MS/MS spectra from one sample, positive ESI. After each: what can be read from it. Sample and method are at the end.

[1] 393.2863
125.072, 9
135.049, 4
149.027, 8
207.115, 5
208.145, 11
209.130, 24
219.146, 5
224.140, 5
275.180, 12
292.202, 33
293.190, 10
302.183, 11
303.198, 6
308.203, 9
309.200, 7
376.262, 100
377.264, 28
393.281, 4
Precursor loses NH3 to 376.262. Tentatively CC(C)(C)C(=O)Nc1cc(NC(=O)C(C)(C)C)cc(NC(=O)C(C)(C)C)c1 (C21H33N3O3, [M+NH4]+). Likely class: Benzene and substituted derivatives. Eluted at 2.8 min.
Ranked candidates for C21H33N3O3 [M+NH4]+: CC(C)(C)C(=O)Nc1cc(NC(=O)C(C)(C)C)cc(NC(=O)C(C)(C)C)c1: 0.60; N-[3,5-bis(2-methylbutanoylamino)phenyl]-2-methylbutanamide, CCC(C)C(=O)Nc1cc(NC(=O)C(C)CC)cc(NC(=O)C(C)CC)c1: 0.05; something else: 0.35

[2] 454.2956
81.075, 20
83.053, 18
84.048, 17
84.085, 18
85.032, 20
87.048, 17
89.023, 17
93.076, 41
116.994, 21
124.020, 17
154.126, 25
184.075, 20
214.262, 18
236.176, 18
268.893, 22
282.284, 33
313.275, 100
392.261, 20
Precursor loses C2H8NO4P to 313.275. Ion formula probably C21H45NO7P+. A better scan would help confirm this. Eluted at 2.7 min.

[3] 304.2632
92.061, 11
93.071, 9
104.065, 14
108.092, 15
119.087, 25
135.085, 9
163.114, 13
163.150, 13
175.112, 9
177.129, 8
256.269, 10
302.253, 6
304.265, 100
Ion formula probably C20H34NO+. A better scan would help confirm this. Eluted at 3.4 min.

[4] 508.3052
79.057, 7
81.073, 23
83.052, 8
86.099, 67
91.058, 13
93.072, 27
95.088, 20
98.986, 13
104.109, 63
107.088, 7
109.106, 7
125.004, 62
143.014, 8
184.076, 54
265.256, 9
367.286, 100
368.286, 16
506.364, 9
Precursor loses C2H8NO4P to 367.286. Ion formula probably C24H47NO8P+. A better scan would help confirm this. Eluted at 2.8 min.

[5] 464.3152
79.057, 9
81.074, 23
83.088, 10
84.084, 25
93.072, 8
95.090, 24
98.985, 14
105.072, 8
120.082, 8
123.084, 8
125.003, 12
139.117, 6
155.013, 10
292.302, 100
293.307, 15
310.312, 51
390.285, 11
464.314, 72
Peaks explained: 310.312 C20H40NO+, 292.302 C20H38N+, 98.985 H4O4P+. A weak lead: LPE O-18:2, C23H46NO6P, [M+H]+. Eluted at 2.8 min.

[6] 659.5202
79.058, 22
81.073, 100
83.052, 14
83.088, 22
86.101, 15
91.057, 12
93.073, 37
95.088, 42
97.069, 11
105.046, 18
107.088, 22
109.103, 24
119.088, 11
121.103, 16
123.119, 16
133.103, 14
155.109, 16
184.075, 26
Not annotated. Eluted at 3.0 min.

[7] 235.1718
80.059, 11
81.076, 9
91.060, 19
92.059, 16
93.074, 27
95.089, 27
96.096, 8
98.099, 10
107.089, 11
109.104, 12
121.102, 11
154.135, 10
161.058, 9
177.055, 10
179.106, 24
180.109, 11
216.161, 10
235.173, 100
No confident match or formula. Eluted at 2.8 min.

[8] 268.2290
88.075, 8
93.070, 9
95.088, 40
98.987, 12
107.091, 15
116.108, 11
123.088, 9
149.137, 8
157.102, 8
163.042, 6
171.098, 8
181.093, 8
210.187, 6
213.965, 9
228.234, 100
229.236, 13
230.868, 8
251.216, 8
Unassigned. Eluted at 2.9 min.

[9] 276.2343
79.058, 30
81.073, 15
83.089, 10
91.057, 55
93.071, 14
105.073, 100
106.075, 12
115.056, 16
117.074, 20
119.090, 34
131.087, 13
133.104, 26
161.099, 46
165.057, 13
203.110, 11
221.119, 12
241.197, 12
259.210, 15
Precursor loses H2O + NH3 to 241.197. Ranked ion formulas (unconfirmed): C15H34NOS+ (59% of fragment height). Top candidate: [M+H]+ of C15H33NOS. Eluted at 2.8 min.

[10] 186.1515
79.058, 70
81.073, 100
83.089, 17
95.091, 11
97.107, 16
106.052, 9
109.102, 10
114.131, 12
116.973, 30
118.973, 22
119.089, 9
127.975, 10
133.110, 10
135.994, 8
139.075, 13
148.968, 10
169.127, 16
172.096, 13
Unknown. Eluted at 3.0 min.

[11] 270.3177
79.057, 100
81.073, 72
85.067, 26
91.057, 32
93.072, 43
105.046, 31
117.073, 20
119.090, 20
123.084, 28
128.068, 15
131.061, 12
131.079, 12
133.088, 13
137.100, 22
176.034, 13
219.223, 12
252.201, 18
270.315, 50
Ion formula probably C18H40N+. The call may need more than this one scan. Some main peaks are unassigned, so the spectrum may be mixed. Eluted at 2.8 min.

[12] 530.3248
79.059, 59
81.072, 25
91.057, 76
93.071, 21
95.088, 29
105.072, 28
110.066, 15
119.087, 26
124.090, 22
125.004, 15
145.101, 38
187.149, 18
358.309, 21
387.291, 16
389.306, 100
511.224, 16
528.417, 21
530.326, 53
Precursor loses C2H8NO4P to 389.306. Ion formula probably C27H49NO7P+. Eluted at 2.8 min.

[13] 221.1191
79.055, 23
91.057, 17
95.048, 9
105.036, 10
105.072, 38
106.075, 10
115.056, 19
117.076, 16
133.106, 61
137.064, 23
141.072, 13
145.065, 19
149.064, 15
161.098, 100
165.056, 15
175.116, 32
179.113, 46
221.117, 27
Precursor loses C4H8 to 165.056, C2H4O2 to 161.098. Ion formula probably C13H17O3+. The call may need more than this one scan. Some main peaks are unassigned, so the spectrum may be mixed. Eluted at 2.8 min.

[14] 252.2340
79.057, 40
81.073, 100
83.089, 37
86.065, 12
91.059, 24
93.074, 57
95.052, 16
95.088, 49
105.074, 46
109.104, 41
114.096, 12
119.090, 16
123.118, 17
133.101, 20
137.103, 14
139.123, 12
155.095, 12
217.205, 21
Ion formula probably C16H30NO+. A better scan would help confirm this. Some main peaks are unassigned, so the spectrum may be mixed. Eluted at 2.9 min.

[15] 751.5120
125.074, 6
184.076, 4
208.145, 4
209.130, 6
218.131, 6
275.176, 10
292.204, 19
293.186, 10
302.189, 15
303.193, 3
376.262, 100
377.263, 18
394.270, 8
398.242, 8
Ion formula probably C42H67N6O6+. Eluted at 2.7 min.

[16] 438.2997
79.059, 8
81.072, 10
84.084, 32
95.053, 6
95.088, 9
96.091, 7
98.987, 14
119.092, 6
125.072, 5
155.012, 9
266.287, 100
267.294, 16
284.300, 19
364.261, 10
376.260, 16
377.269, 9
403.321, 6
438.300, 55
Ion formula C21H45NO6P+; adduct and structure open. Some main peaks are unassigned, so the spectrum may be mixed. Eluted at 2.7 min.

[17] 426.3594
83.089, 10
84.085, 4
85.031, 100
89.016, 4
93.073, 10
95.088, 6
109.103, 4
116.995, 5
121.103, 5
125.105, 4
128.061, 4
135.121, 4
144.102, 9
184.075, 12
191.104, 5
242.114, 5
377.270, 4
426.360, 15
Ion formula C25H48NO4+; adduct and structure open. Some main peaks are unassigned, so the spectrum may be mixed. Eluted at 2.8 min.

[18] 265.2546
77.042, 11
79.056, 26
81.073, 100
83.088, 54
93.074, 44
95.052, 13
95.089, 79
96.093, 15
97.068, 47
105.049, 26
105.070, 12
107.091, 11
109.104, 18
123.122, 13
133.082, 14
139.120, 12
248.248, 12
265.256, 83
No annotation. Eluted at 3.4 min.

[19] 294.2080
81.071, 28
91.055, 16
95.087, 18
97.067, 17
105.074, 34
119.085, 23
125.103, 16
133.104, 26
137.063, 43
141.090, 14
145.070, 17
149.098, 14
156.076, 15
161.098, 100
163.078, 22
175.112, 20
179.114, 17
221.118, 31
Ion formula probably C17H28NO3+. A better scan would help confirm this. Some main peaks are unassigned, so the spectrum may be mixed. Eluted at 2.9 min.

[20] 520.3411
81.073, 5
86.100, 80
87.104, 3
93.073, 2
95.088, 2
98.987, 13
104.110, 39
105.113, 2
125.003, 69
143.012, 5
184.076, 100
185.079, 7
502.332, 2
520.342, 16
Likely formula C26H50NO7P ([M+H]+, ion C26H51NO7P+). Likely class: Glycerophospholipids. Eluted at 2.7 min.

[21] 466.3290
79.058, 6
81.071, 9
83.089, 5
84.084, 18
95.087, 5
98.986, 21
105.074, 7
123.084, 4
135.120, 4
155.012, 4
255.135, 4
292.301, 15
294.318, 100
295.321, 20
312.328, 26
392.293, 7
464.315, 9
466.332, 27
Likely the lipid LPE O-18:1 (C23H48NO6P, [M+H]+). Eluted at 2.9 min.

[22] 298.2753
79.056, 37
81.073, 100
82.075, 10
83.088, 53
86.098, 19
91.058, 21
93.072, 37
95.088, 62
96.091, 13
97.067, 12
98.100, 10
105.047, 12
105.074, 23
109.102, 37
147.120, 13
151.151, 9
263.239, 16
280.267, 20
Precursor loses H2O + NH3 to 263.239. Ion formula probably C18H36NO2+. A better scan would help confirm this. Some main peaks are unassigned, so the spectrum may be mixed. Eluted at 2.9 min.

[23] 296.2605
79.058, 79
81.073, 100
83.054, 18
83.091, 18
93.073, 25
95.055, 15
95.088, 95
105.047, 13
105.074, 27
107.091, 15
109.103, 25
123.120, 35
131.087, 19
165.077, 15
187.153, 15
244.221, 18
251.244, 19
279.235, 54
Precursor loses NH3 to 279.235. Ion formula probably C18H34NO2+. Some main peaks are unassigned, so the spectrum may be mixed. Eluted at 2.7 min.

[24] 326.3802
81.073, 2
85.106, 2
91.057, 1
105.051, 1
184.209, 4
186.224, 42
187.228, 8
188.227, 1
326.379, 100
Ion formula probably C22H48N+. A better scan would help confirm this. Eluted at 2.9 min.

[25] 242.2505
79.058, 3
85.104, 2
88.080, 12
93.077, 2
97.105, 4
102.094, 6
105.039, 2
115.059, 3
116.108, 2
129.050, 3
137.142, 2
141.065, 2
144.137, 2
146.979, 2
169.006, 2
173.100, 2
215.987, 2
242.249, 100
Not annotated. Eluted at 3.1 min.

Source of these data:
Source: Mus musculus
Mass spectrometer: maXis
Material: ear tissue
Dataset: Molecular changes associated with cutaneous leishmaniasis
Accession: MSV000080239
